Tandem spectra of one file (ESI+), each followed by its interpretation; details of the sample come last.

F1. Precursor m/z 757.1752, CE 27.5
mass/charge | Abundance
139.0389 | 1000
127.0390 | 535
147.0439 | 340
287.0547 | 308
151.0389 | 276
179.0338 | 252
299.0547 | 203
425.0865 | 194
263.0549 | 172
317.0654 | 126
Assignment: Candidate ion formulas, none certain: C39H33O16+ (score 0.62, explains 100%). Top candidate: [M+H]+ of C39H32O16. Assuming C39H33O16+: fragments: 425.0865 C22H17O9+, 317.0654 C16H13O7+, 299.0547 C16H11O6+, 287.0547 C15H11O6+, 263.0549 C13H11O6+, 179.0338 C9H7O4+, 151.0389 C8H7O3+, 147.0439 C9H7O2+, 139.0389 C7H7O3+, 127.0390 C6H7O3+.

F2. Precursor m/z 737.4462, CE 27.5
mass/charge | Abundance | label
81.0705 | 1000 | C6H9+
275.2004 | 924 | C18H27O2+
67.0550 | 901 | C5H7+
105.0702 | 715 | C8H9+
91.0547 | 645 | C7H7+
543.3666 | 597 | 
79.0549 | 511 | C6H7+
93.0704 | 502 | C7H9+
97.0652 | 464 | C6H9O+
95.0860 | 438 | C7H11+
Assignment: Ion C40H65O12+, likely [M+H]+ of C40H64O12; structure open.

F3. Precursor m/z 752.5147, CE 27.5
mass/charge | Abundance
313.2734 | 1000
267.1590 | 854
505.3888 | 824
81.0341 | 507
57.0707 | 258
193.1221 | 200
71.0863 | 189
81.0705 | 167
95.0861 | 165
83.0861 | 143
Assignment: By mass alone: 95.0861 C7H11+.

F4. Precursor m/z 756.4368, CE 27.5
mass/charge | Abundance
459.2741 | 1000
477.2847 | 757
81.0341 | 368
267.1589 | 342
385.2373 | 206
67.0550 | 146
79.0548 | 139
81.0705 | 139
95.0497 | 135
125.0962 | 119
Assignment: By mass alone: 125.0962 C8H13O+, 95.0497 C6H7O+.

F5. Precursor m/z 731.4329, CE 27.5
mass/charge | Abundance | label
731.4334 | 1000 | C39H64NaO11+ (precursor)
519.2917 | 78 | C27H44NaO8+
453.2096 | 73 | C21H34NaO9+
81.0705 | 71 | C6H9+
61.0292 | 68 | C2H5O2+
67.0549 | 64 | C5H7+
85.0289 | 58 | C4H5O2+
97.0288 | 54 | C5H5O2+
93.0703 | 52 | C7H9+
73.0291 | 42 | C3H5O2+
Assignment: Ion C39H64NaO11+, likely [M+Na]+ of C39H64O11; structure open.

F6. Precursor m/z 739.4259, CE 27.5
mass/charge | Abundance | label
81.0705 | 1000 | C6H9+
67.0550 | 787 | C5H7+
91.0547 | 784 | C7H7+
79.0549 | 741 | C6H7+
81.0341 | 672 | C5H5O+
105.0702 | 638 | C8H9+
93.0704 | 635 | C7H9+
275.2006 | 618 | C18H27O2+
119.0857 | 557 | C9H11+
285.1690 | 446 | C15H25O5+
Assignment: Tentative composition C39H63O13+.

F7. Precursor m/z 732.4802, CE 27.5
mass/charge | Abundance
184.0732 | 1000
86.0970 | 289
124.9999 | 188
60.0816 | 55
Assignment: Candidate ion formulas, none certain: C38H71NO10P+ (score 0.71, explains 65%). Top candidate: [M+H]+ of C38H70NO10P. Assuming C38H71NO10P+: peaks explained: 184.0732 C5H15NO4P+, 124.9999 C2H6O4P+, 86.0970 C5H12N+, 60.0816 C3H10N+.

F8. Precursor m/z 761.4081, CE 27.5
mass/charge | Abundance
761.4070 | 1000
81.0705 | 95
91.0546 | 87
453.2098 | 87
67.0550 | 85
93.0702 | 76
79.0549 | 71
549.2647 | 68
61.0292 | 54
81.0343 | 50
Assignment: By mass alone: 93.0702 C7H9+, 91.0546 C7H7+.

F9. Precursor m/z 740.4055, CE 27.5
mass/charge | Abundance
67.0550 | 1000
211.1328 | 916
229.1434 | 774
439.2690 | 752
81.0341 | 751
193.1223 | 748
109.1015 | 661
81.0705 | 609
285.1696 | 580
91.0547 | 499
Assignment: By mass alone: 109.1015 C8H13+, 91.0547 C7H7+.

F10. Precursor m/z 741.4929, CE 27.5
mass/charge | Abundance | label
147.0439 | 1000 | C9H7O2+
119.0493 | 202 | C8H7O+
91.0547 | 123 | C7H7+
81.0705 | 119 | C6H9+
67.0550 | 114 | C5H7+
95.0860 | 88 | C7H11+
69.0706 | 54 | C5H9+
93.0704 | 52 | C7H9+
79.0548 | 51 | C6H7+
55.0551 | 48 | C4H7+
Assignment: Tentative composition C44H69O9+.

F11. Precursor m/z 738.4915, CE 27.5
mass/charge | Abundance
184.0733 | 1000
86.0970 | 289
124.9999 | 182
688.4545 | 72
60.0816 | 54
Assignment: Candidate ion formulas, none certain: C37H73NO11P+ (score 0.31, explains 73%).

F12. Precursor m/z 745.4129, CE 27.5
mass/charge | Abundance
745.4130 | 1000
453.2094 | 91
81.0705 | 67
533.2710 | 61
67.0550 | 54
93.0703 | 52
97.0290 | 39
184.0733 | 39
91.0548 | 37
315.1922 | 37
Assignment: By mass alone: 93.0703 C7H9+.

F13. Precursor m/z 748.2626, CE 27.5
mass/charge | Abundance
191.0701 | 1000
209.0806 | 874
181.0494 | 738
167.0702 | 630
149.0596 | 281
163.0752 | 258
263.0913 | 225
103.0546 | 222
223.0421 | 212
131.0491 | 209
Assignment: Candidate ion formulas, none certain: C36H46NO14S+ (score 0.26, explains 96%). By mass alone: 103.0546 C8H7+.

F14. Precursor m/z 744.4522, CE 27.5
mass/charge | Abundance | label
449.2899 | 1000 | C26H41O6+
255.1592 | 591 | C14H23O4+
93.0704 | 555 | C7H9+
67.0550 | 549 | C5H7+
81.0705 | 493 | C6H9+
79.0549 | 453 | C6H7+
107.0860 | 395 | C8H11+
135.1169 | 393 | C10H15+
91.0548 | 269 | C7H7+
184.0735 | 208 | C9H12O4+•
Assignment: Tentative composition C38H66NO13+.

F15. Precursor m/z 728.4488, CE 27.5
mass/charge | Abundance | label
184.0732 | 1000 | C5H15NO4P+
86.0970 | 303 | C5H12N+
124.9999 | 194 | C2H6O4P+
60.0816 | 54 | C3H10N+
Assignment: A weak lead: PS 32:4, C38H66NO10P, [M+H]+.

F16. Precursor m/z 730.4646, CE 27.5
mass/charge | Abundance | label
184.0733 | 1000 | C5H15NO4P+
86.0970 | 320 | C5H12N+
124.9999 | 210 | C2H6O4P+
60.0816 | 62 | C3H10N+
Assignment: Probably PC 30:4;O2, C38H69NO10P, as [M]+.

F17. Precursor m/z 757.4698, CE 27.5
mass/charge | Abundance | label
757.4703 | 1000 | C38H70NaO13+ (precursor)
501.2299 | 107 | C22H38NaO11+
497.3070 | 59 | 
61.0291 | 58 | C2H5O2+
85.0289 | 57 | C4H5O2+
283.1523 | 55 | C13H24NaO5+
73.0291 | 47 | C3H5O2+
97.0288 | 47 | C5H5O2+
81.0705 | 42 | C6H9+
69.0342 | 35 | C4H5O+
Assignment: Ion C38H70NaO13+, likely [M+Na]+ of C38H70O13; structure open.

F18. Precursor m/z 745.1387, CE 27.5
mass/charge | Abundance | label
299.0546 | 1000 | C16H11O6+
425.0862 | 314 | C22H17O9+
287.0545 | 250 | C15H11O6+
139.0388 | 196 | C7H7O3+
271.0598 | 165 | C15H11O5+
153.0181 | 86 | C7H5O4+
245.0442 | 82 | C13H9O5+
203.0336 | 81 | C11H7O4+
257.0443 | 79 | C14H9O5+
197.0595 | 73 | C13H9O2+
Assignment: [M+H]+ of C37H28O17; a weak lead is O=C(OC1Cc2c(O)cc3c(c2OC1c1ccc(O)c(O)c1)C1c2c(O)cc(O)cc2OC(c2cc(O)c(O)c(O)c2)(O3)C1O)c1cc(O)c(O)c(O)c1 or something close to it.

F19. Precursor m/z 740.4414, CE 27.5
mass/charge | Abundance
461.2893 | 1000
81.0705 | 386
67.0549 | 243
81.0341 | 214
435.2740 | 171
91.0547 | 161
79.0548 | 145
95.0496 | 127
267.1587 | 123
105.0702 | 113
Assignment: By mass alone: 105.0702 C8H9+, 95.0496 C6H7O+, 91.0547 C7H7+.

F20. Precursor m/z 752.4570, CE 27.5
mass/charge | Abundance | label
555.3676 | 1000 | C34H51O6+
105.0702 | 442 | C8H9+
275.2006 | 426 | C18H27O2+
81.0705 | 367 | C6H9+
91.0547 | 366 | C7H7+
93.0704 | 339 | C7H9+
67.0550 | 319 | C5H7+
281.1743 | 308 | C16H25O4+
79.0549 | 305 | C6H7+
119.0857 | 245 | C9H11+
Assignment: Tentative composition C40H66NO12+.

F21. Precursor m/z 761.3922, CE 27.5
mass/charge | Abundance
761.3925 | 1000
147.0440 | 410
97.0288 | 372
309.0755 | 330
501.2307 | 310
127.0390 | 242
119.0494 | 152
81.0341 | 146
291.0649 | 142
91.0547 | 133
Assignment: By mass alone: 127.0390 C6H7O3+, 97.0288 C5H5O2+, 91.0547 C7H7+.

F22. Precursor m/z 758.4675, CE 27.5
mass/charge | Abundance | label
463.3054 | 1000 | C27H43O6+
81.0705 | 939 | C6H9+
269.1746 | 871 | C15H25O4+
93.0704 | 707 | C7H9+
67.0550 | 680 | C5H7+
79.0549 | 527 | C6H7+
107.0859 | 458 | C8H11+
543.3678 | 396 | 
91.0547 | 393 | C7H7+
449.2898 | 337 | C26H41O6+
Assignment: Tentative composition C39H68NO13+.

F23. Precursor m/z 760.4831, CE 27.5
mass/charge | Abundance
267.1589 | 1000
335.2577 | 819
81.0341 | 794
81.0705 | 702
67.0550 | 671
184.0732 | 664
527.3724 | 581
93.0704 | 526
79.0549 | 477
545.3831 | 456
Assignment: By mass alone: 93.0704 C7H9+.

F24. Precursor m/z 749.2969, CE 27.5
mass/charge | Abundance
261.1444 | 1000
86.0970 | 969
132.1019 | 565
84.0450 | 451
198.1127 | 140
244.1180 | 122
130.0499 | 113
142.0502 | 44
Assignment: By mass alone: 132.1019 C6H14NO2+, 130.0499 C5H8NO3+.

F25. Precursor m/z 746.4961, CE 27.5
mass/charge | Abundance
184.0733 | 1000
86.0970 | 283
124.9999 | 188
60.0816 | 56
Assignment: Candidate ion formulas, none certain: C39H73NO10P+ (score 0.65, explains 54%); C44H69NNaO7+ (score 0.14, explains 54%). Top candidate: [M+H]+ of C39H72NO10P. Assuming C39H73NO10P+: main product ions: 184.0733 C5H15NO4P+, 124.9999 C2H6O4P+, 86.0970 C5H12N+, 60.0816 C3H10N+.

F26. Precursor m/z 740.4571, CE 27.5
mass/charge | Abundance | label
335.2576 | 1000 | C21H35O3+
543.3677 | 774 | C33H51O6+
227.1275 | 540 | C12H19O4+
283.1537 | 458 | C15H23O5+
95.0859 | 399 | C7H11+
93.0703 | 377 | C7H9+
67.0550 | 364 | C5H7+
163.1116 | 363 | C11H15O+
135.1168 | 350 | C10H15+
81.0705 | 345 | C6H9+
Assignment: Tentative composition C39H66NO12+.

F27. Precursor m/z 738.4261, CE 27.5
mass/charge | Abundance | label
81.0340 | 1000 | C5H5O+
267.1589 | 724 | C15H23O4+
495.2945 | 579 | 
211.1327 | 542 | C12H19O3+
91.0546 | 517 | C7H7+
193.1221 | 485 | C12H17O2+
459.2738 | 453 | 
477.2837 | 453 | 
95.0496 | 419 | C6H7O+
81.0704 | 385 | C6H9+
Assignment: Ion C35H64NO15+, likely [M+NH4]+ of C35H60O15; structure open.

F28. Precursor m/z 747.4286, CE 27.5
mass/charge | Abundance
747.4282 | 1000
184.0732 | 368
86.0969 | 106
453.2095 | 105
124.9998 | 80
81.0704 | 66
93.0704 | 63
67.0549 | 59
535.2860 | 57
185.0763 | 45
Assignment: By mass alone: 86.0969 C5H12N+.

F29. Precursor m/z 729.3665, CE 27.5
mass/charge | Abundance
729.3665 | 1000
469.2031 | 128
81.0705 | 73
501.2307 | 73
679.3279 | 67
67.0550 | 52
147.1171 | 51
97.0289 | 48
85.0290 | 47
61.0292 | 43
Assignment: By mass alone: 147.1171 C11H15+, 97.0289 C5H5O2+.

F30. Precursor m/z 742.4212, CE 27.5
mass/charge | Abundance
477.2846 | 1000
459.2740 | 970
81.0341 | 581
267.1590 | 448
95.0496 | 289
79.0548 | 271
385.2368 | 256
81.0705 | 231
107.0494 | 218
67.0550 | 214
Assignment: By mass alone: 107.0494 C7H7O+, 95.0496 C6H7O+.

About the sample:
Species named by the depositors: Morella rubra
Acquired on: Q Exactive
Project: Reference metabolome of Morella rubra, several tissues, redundant spectra removed
